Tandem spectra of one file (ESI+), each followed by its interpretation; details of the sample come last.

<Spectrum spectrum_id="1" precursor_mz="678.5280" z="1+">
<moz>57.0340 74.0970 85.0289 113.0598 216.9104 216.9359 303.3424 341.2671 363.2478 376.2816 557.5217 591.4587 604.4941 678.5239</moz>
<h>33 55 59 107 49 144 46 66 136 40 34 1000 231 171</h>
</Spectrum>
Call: Composition C38H73NNaO7+; not identified further. This ion alone may not settle the call. RT 813 s.

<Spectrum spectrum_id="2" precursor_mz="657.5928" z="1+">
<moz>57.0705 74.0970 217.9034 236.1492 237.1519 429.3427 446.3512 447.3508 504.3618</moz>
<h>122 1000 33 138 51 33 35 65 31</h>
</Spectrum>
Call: Low-mass fragments fit 74.0970 C4H12N+. Formula candidates: C42H77N2O3+ 0.31. RT 821 s.

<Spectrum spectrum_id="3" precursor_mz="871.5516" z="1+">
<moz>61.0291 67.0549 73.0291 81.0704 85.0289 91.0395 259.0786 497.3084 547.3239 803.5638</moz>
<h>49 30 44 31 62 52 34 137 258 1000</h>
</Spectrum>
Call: Low-mass fragments fit 91.0395 C3H7O3+, 85.0289 C4H5O2+. RT 823 s.

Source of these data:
Source given for the study: environmental samples
Acquired on: Q Exactive HF
Preparation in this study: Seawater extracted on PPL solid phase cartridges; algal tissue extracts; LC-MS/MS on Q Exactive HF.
This injection: setting: kelp forest site 1; material: algal tissue extract
Data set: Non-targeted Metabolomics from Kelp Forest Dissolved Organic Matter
